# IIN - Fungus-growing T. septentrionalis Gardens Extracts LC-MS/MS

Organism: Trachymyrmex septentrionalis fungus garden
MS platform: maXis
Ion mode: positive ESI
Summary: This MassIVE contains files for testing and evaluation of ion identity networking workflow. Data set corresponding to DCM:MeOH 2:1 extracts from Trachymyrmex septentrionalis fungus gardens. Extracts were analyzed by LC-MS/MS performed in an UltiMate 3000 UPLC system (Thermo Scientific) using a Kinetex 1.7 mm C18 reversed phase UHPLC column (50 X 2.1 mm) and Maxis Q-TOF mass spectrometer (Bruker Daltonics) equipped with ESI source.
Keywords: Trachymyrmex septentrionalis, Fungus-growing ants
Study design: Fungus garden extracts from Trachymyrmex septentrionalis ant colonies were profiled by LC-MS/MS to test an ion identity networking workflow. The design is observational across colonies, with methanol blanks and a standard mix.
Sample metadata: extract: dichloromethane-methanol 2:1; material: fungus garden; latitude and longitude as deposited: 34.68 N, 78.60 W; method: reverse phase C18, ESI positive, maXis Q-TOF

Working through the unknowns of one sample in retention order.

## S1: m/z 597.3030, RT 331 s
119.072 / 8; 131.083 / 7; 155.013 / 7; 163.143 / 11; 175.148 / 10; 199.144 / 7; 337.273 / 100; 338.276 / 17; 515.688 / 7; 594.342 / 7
A weak lead: LPI 18:2, C27H49O12P, [M+H]+. (p = 0.57).
Assigned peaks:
  175.148 = C13H19+
  337.273 = C21H37O3+

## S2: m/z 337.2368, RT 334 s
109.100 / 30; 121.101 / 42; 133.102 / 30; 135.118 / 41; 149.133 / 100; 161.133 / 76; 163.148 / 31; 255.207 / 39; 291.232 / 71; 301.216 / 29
Likely formula C20H32O4 ([M+H]+, ion C20H33O4+). (p = 0.88).
Assigned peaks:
  109.100 = C8H13+
  121.101 = C9H13+
  133.102 = C10H13+
  135.118 = C10H15+
  149.133 = C11H17+
  161.133 = C12H17+
  163.148 = C12H19+
  291.232 = C19H31O2+ (loss of CH2O2)
  301.216 = C20H29O2+ (loss of 2 H2O)
Candidates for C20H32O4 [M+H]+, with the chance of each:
  Dihydroagathic acid, C=C1CCC2C(C)(C(=O)O)CCCC2(C)C1CCC(C)CC(=O)O (0.21)
  other (0.79)

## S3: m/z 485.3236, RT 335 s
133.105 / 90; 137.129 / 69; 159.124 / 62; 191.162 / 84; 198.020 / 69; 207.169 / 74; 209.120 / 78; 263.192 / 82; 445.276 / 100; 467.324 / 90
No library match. Formula: undetermined.

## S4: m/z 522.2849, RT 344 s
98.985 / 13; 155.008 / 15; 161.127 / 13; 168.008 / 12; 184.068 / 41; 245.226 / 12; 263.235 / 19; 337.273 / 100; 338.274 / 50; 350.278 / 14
A weak lead: LPS 18:2, C24H44NO9P, [M+H]+. (p = 0.57).
Assigned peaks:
  98.985 = H4O4P+
  245.226 = C18H29+
  263.235 = C18H31O+
  337.273 = C21H37O3+

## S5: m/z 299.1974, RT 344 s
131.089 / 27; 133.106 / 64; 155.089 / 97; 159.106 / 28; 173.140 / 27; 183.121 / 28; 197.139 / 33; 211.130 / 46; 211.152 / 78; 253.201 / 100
Best ion formula, uncertain: C20H27O2+. This scan alone may not settle the call. Much of the strong signal is not assigned to this ion.

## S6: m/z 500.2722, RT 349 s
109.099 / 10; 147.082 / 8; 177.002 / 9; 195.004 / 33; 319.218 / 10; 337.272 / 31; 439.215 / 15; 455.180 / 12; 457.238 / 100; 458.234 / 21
Best ion formula, uncertain: C23H44NNaO7P+. This scan alone may not settle the call. Much of the strong signal is not assigned to this ion.

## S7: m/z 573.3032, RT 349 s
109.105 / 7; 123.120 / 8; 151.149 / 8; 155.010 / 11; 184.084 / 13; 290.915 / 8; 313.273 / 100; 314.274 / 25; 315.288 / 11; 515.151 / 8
A weak lead: LPI 16:0, C25H49O12P, [M+H]+. (p = 0.69).
Assigned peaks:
  151.149 = C11H19+
  155.010 = C3H8O5P+
  313.273 = C19H37O3+
  315.288 = C19H39O3+

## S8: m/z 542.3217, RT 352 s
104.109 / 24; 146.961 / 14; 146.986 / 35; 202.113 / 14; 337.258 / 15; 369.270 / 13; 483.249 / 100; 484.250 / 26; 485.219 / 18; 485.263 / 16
A weak lead: LPC 20:5, C28H48NO7P, [M+H]+. (p = 0.57).
Assigned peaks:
  483.249 = C25H40O7P+ (loss of C3H9N)
  485.263 = C25H42O7P+ (loss of C3H7N)

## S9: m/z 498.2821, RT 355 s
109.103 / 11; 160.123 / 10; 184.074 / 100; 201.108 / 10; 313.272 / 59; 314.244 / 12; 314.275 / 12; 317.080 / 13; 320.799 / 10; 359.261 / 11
Likely formula C22H44NO9P ([M+H]+, ion C22H45NO9P+). Likely class: Glycerophospholipids. (p = 0.78).
Assigned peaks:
  184.074 = C5H15NO4P+
  313.272 = C19H37O3+

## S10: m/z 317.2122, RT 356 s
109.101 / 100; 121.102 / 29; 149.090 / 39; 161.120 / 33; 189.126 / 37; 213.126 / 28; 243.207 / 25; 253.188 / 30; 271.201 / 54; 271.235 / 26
Best ion formula, uncertain: C20H29O3+. Much of the strong signal is not assigned to this ion.

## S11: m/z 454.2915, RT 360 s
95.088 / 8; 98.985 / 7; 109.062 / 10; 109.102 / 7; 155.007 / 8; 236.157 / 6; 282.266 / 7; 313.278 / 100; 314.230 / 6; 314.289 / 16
Composition C21H45NO7P+; not identified further. Much of the strong signal is not assigned to this ion.

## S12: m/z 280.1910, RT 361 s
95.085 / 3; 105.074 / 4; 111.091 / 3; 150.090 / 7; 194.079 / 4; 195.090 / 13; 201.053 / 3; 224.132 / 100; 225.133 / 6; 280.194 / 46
Best ion formula, uncertain: C16H26NO3+. This scan alone may not settle the call. Much of the strong signal is not assigned to this ion.

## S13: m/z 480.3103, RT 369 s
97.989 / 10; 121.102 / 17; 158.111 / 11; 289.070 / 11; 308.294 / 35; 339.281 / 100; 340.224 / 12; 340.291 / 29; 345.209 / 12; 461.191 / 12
Likely formula C23H46NO7P ([M+H]+, ion C23H47NO7P+). This scan alone may not settle the call. (p = 0.88).
Assigned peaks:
  121.102 = C9H13+
  308.294 = C20H38NO+
  340.224 = C15H35NO5P+

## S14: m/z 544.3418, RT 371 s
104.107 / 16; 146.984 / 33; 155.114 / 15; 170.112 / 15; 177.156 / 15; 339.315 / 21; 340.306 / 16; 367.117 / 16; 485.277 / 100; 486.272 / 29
Best ion formula, uncertain: C26H52NNaO7P+. This scan alone may not settle the call.

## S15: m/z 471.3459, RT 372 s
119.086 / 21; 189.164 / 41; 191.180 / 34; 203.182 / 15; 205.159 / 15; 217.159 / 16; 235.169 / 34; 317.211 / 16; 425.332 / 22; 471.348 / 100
Composition C30H47O4+; not identified further.

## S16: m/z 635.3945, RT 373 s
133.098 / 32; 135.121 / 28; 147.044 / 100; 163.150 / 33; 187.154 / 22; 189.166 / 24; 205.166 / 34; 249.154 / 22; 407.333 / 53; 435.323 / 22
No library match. Formula: undetermined.

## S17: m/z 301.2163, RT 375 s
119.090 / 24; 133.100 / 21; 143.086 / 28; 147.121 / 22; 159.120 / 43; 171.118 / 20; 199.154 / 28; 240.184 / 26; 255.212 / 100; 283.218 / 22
Composition C20H29O2+; not identified further. Much of the strong signal is not assigned to this ion.

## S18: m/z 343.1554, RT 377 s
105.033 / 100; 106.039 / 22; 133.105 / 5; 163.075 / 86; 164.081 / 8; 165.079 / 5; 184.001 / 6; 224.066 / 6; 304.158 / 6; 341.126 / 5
[M+H]+ of C20H22O5; a weak lead is Di(propylene glycol) dibenzoate, CC(COCC(C)OC(=O)c1ccccc1)OC(=O)c1ccccc1 or something close to it. This scan alone may not settle the call. (p = 0.69).
Assigned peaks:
  105.033 = C7H5O+
  163.075 = C10H11O2+
Candidates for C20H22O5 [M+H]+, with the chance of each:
  Di(propylene glycol) dibenzoate, CC(COCC(C)OC(=O)c1ccccc1)OC(=O)c1ccccc1 (0.35)
  2-(2-benzoyloxypropoxy)propyl benzoate, CC(COC(=O)c1ccccc1)OCC(C)OC(=O)c1ccccc1 (0.08)
  3-(3-benzoyloxypropoxy)propyl benzoate, O=C(OCCCOCCCOC(=O)c1ccccc1)c1ccccc1 (0.07)
  3-(2-benzoyloxypropoxy)propyl benzoate, CC(COCCCOC(=O)c1ccccc1)OC(=O)c1ccccc1 (0.04)
  other (0.46)

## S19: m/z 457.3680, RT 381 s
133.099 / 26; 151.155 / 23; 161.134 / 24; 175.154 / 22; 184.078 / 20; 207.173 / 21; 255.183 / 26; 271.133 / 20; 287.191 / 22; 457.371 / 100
Composition C30H49O3+; not identified further. Much of the strong signal is not assigned to this ion.

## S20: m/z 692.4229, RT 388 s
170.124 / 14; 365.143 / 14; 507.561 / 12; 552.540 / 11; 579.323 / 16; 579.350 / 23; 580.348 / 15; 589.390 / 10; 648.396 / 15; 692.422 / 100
Likely formula C33H59N5O9 ([M+Na]+, ion C33H59N5NaO9+). This ion alone may not settle the call. (p = 0.75)

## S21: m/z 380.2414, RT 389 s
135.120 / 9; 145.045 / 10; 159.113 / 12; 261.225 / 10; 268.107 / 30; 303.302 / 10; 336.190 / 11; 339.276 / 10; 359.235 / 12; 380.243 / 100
Best ion formula, uncertain: C19H35NNaO5+. This ion alone may not settle the call.

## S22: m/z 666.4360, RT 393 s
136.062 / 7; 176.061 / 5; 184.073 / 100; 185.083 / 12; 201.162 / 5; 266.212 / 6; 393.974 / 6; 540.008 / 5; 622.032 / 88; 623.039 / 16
A weak lead: PC 25:1;O2, C33H64NO10P, [M+H]+. This scan alone may not settle the call. (p = 0.76).
Assigned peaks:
  136.062 = C4H10NO4+
  184.073 = C5H15NO4P+
  201.162 = C15H21+
  266.212 = C16H28NO2+

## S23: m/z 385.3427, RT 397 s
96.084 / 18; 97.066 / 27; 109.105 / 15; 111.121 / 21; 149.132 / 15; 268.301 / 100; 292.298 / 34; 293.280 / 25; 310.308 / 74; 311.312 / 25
Best ion formula, uncertain: C22H45N2O3+. This scan alone may not settle the call. (p = 0.83).
Assigned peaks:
  149.132 = C11H17+
  268.301 = C18H38N+
  292.298 = C20H38N+ (loss of C2H7NO3)
  310.308 = C20H40NO+ (loss of C2H5NO2)

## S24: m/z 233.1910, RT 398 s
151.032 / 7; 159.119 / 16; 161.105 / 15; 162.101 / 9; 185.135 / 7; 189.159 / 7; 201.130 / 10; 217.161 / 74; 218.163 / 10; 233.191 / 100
Composition C16H25O+; not identified further. This scan alone may not settle the call. Much of the strong signal is not assigned to this ion.

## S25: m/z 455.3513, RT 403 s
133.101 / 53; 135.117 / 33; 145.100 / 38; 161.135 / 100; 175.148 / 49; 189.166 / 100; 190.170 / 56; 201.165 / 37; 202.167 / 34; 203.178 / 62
Composition C30H47O3+; not identified further. Much of the strong signal is not assigned to this ion.

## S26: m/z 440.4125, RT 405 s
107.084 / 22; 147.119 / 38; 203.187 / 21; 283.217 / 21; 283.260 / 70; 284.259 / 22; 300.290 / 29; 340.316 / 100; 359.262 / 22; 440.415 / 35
Best ion formula, uncertain: C27H54NO3+. This scan alone may not settle the call. Much of the strong signal is not assigned to this ion.

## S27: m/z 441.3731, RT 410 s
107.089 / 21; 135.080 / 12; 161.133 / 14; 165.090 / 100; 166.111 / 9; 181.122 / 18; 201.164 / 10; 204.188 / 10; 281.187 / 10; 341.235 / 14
Best ion formula, uncertain: C30H49O2+. (p = 0.85).
Assigned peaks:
  135.080 = C9H11O+
  161.133 = C12H17+
  165.090 = C10H13O2+
  181.122 = C11H17O2+
  201.164 = C15H21+

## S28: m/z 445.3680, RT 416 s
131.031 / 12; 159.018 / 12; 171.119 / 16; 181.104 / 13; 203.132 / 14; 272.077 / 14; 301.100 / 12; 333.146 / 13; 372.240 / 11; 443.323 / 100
Best ion formula, uncertain: C29H49O3+. The call may need more than this one scan. Much of the strong signal is not assigned to this ion.

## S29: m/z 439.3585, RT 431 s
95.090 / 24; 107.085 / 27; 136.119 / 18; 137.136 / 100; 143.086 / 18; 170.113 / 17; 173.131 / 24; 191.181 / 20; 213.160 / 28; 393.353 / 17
Best ion formula, uncertain: C30H47O2+. Much of the strong signal is not assigned to this ion.

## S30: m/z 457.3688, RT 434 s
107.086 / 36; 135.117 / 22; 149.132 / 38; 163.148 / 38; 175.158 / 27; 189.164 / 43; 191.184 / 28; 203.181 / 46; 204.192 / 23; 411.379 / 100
Composition C30H49O3+; not identified further. Much of the strong signal is not assigned to this ion.

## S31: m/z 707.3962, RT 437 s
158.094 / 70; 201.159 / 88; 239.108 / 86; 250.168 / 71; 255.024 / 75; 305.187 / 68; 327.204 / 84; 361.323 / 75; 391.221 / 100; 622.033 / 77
Best ion formula, uncertain: C36H60NaO12+. This ion alone may not settle the call.

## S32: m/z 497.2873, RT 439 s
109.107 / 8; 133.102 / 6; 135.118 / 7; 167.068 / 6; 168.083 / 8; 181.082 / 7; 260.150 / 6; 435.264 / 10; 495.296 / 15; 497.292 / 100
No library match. Formula: undetermined. Fragments with one fitting formula: 135.118 C10H15+, 133.102 C10H13+.

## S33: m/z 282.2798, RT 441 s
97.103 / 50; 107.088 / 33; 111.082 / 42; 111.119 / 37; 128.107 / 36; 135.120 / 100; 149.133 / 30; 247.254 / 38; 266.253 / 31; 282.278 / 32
Best ion formula, uncertain: C18H36NO+. Much of the strong signal is not assigned to this ion.

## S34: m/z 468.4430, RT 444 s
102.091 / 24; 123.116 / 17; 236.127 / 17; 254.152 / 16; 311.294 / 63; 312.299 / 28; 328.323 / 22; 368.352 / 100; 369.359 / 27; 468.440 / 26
[M+H]+ of C29H57NO3; a weak lead is CCCCCCCCCCCCCCCCCC(=O)OCCN1C(C)(C)CC(O)CC1(C)C or something close to it. This scan alone may not settle the call. (p = 0.69).
Assigned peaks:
  102.091 = C5H12NO+
  123.116 = C9H15+
  311.294 = C20H39O2+
  328.323 = C20H42NO2+
  368.352 = C23H46NO2+
  468.440 = C29H58NO3+ precursor
Candidates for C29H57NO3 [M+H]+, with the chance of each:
  CCCCCCCCCCCCCCCCCC(=O)OCCN1C(C)(C)CC(O)CC1(C)C (0.69)
  other (0.31)
